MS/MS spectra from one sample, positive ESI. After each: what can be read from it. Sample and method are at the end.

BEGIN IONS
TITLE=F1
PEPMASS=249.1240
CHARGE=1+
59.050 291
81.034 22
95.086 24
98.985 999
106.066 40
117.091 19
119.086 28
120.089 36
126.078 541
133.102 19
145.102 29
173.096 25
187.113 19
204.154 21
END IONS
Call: Tentative composition C13H17N2O3+. The call may need more than this one scan. Some main peaks are unassigned, so the spectrum may be mixed. Observed at 10.2 min.

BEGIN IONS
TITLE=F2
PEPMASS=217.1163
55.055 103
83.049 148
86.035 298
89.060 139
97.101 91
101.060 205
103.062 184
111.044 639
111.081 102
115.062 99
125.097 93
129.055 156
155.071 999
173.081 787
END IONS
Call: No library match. Formula: undetermined. Fragments with one fitting formula: 89.060 C4H9O2+. Observed at 10.2 min.

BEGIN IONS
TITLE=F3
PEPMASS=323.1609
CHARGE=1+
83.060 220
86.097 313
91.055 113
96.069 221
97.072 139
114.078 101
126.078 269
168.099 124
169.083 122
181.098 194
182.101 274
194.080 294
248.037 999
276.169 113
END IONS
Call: The ion is C16H23N2O5+. A better scan would help confirm this. Observed at 10.2 min.

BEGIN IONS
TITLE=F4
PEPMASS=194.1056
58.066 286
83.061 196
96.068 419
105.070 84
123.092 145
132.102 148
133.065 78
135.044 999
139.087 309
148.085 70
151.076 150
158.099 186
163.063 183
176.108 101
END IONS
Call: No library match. Formula: undetermined. Neutral losses: CH5N to 163.063. Fragments with one fitting formula: 151.076 C9H11O2+, 139.087 C7H11N2O+, 123.092 C7H11N2+, 83.061 C4H7N2+, 58.066 C3H8N+. Observed at 10.2 min.

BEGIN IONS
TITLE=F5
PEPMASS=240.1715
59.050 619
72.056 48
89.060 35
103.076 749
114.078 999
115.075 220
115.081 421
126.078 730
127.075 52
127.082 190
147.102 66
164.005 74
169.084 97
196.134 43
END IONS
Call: The ion is C12H22N3O2+. A better scan would help confirm this. Observed at 10.2 min.

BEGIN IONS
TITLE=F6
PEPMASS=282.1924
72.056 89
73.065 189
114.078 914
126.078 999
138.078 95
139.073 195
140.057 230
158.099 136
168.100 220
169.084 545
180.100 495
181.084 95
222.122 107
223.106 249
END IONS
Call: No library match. Formula: undetermined. Fragments with one fitting formula: 138.078 C5H8N5+, 73.065 C4H9O+, 72.056 C2H6N3+. Observed at 10.2 min.

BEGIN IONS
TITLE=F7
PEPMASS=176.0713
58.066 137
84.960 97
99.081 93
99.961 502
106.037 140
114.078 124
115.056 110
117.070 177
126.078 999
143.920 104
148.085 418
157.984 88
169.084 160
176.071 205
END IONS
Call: Tentative composition C10H10NO2+. The call may need more than this one scan. Some main peaks are unassigned, so the spectrum may be mixed. Observed at 10.2 min.

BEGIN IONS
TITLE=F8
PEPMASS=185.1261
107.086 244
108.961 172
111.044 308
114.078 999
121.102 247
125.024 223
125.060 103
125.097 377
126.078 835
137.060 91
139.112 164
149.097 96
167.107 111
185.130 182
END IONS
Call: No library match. Formula: undetermined. Observed at 10.3 min.

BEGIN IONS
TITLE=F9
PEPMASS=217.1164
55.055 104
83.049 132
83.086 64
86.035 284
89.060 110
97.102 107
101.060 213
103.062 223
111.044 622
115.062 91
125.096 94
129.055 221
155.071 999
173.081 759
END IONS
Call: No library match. Formula: undetermined. Fragments with one fitting formula: 89.060 C4H9O2+. Observed at 10.3 min.

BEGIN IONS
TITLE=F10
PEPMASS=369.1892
59.049 117 C3H7O+
100.056 32
102.055 55
103.039 999 C4H7O3+
104.043 283
115.076 54 C6H11O2+
116.079 39
117.055 74 C5H9O3+
126.078 43
369.192 65 precursor
END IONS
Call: Tentative composition C17H30NaO7+. The call may need more than this one scan. (p = 0.61). Observed at 10.3 min.

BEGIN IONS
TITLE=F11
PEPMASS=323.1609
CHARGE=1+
61.001 236
83.061 365 C4H7N2+
86.097 729 C5H12N+
91.054 746 C7H7+
96.069 479
114.078 421
117.866 260
126.078 623
128.954 339
156.117 233
172.006 251
179.808 317
194.079 559
281.140 999 C15H21O5+
END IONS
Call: Likely formula C16H22N2O5 ([M+H]+, ion C16H23N2O5+). A better scan would help confirm this. (p = 0.89). Observed at 10.3 min.

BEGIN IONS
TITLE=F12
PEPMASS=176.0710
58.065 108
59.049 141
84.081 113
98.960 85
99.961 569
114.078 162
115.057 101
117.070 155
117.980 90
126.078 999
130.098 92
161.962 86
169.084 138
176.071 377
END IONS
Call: Tentative composition C10H10NO2+. The call may need more than this one scan. Some main peaks are unassigned, so the spectrum may be mixed. Observed at 10.3 min.

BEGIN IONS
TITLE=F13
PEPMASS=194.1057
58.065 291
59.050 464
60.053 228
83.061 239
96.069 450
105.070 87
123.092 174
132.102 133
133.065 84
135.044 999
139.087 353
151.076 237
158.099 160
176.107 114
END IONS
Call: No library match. Formula: undetermined. Fragments with one fitting formula: 151.076 C9H11O2+, 139.087 C7H11N2O+, 123.092 C7H11N2+, 83.061 C4H7N2+, 59.050 C3H7O+, 58.065 C3H8N+. Observed at 10.3 min.

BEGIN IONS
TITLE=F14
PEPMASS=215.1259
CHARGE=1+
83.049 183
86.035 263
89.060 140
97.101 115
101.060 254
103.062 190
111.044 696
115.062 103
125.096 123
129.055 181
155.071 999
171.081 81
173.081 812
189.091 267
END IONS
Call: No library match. Formula: undetermined. Fragments with one fitting formula: 155.071 C8H11O3+, 89.060 C4H9O2+. Observed at 10.3 min.

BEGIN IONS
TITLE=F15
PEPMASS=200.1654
69.070 22
72.045 19
74.097 54 C4H12N+
75.100 26
95.086 25
100.076 109 C5H10NO+
101.079 65
105.070 999 C8H9+
137.096 56 C9H13O+
140.071 19
182.117 36
183.103 63
186.062 25
200.165 32 precursor
END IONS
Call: Tentative composition C11H22NO2+. (p = 0.80). Observed at 10.4 min.

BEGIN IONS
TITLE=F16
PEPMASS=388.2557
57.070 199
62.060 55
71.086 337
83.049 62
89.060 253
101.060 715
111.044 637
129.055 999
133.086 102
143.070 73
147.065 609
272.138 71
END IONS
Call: Likely magnesium adduct ion: MgC18H38NO6+. (p = 0.58). Observed at 10.4 min.

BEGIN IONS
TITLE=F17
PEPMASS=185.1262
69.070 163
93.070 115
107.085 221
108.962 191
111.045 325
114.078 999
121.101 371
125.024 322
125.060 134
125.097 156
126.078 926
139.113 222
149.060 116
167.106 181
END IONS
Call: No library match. Formula: undetermined. Observed at 10.4 min.

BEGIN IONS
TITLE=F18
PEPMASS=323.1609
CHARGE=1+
83.061 358 C4H7N2+
86.097 698 C5H12N+
89.060 278 C4H9O2+
91.054 345 C7H7+
96.069 321
103.039 999 C4H7O3+
104.043 635
114.078 279
126.078 644
128.954 309
168.099 284
182.101 402
194.080 646
233.166 297 C14H21N2O+
END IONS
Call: Likely formula C16H22N2O5 ([M+H]+, ion C16H23N2O5+). A better scan would help confirm this. (p = 0.89). Observed at 10.4 min.

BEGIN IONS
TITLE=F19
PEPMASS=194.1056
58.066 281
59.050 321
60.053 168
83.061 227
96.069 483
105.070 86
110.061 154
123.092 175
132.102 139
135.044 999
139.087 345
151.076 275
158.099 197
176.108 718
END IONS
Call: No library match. Formula: undetermined. Fragments with one fitting formula: 151.076 C9H11O2+, 139.087 C7H11N2O+, 123.092 C7H11N2+, 83.061 C4H7N2+, 59.050 C3H7O+, 58.066 C3H8N+. Observed at 10.4 min.

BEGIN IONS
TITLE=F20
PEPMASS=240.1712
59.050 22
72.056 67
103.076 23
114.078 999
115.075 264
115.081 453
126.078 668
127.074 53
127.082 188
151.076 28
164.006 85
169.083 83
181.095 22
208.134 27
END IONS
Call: Tentative composition C12H22N3O2+. The call may need more than this one scan. Observed at 10.4 min.

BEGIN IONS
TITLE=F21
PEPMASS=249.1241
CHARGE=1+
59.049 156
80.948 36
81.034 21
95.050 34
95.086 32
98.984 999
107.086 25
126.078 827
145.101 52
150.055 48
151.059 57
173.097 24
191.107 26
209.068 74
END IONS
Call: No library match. Formula: undetermined. Fragments with one fitting formula: 145.101 C11H13+, 59.049 C3H7O+. Observed at 10.4 min.

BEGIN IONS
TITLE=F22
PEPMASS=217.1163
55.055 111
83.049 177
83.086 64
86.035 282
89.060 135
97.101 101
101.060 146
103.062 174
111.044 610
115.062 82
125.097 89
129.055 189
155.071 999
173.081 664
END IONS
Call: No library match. Formula: undetermined. Fragments with one fitting formula: 89.060 C4H9O2+. Observed at 10.4 min.

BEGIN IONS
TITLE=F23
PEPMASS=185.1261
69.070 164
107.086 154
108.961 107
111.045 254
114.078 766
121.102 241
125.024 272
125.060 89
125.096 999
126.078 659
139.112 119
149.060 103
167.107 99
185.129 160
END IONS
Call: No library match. Formula: undetermined. Observed at 10.4 min.

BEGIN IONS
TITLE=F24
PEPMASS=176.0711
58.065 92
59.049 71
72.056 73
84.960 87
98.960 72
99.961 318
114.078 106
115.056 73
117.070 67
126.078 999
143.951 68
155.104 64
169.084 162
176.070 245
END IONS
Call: Tentative composition C10H10NO2+. A better scan would help confirm this. Some main peaks are unassigned, so the spectrum may be mixed. Observed at 10.4 min.

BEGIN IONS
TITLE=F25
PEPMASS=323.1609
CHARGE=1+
59.049 107 C3H7O+
71.049 138 C4H7O+
81.034 147 C5H5O+
83.061 225 C4H7N2+
86.097 445 C5H12N+
91.054 327 C7H7+
126.078 343
126.092 467
169.084 128
175.087 124 C10H11N2O+
191.082 999 C10H11N2O2+
194.079 247
233.163 126
END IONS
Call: Likely formula C16H22N2O5 ([M+H]+, ion C16H23N2O5+). A better scan would help confirm this. (p = 0.89). Observed at 10.4 min.

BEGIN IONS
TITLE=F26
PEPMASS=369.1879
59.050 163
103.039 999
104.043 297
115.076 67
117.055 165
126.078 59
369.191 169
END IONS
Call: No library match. Candidate ion formulas, none certain: C14H29N2O9+ 0.48. Fragments with one fitting formula: 117.055 C5H9O3+, 103.039 C4H7O3+, 59.050 C3H7O+. Observed at 10.5 min.

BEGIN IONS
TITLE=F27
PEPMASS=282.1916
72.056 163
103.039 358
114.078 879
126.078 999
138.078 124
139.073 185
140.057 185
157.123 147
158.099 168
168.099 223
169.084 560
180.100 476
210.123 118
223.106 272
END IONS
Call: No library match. Formula: undetermined. Fragments with one fitting formula: 138.078 C5H8N5+, 72.056 C2H6N3+. Observed at 10.5 min.

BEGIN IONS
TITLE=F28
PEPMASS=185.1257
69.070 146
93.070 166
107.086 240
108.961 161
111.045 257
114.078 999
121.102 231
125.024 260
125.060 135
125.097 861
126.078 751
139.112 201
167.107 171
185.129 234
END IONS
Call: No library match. Formula: undetermined. Observed at 10.5 min.

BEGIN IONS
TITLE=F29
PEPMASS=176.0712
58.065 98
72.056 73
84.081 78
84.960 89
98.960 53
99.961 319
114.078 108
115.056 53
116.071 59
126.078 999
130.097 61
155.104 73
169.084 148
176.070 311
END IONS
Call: Tentative composition C10H10NO2+. A better scan would help confirm this. Some main peaks are unassigned, so the spectrum may be mixed. Observed at 10.5 min.

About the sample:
Mass spectrometer: Q Exactive
Preparation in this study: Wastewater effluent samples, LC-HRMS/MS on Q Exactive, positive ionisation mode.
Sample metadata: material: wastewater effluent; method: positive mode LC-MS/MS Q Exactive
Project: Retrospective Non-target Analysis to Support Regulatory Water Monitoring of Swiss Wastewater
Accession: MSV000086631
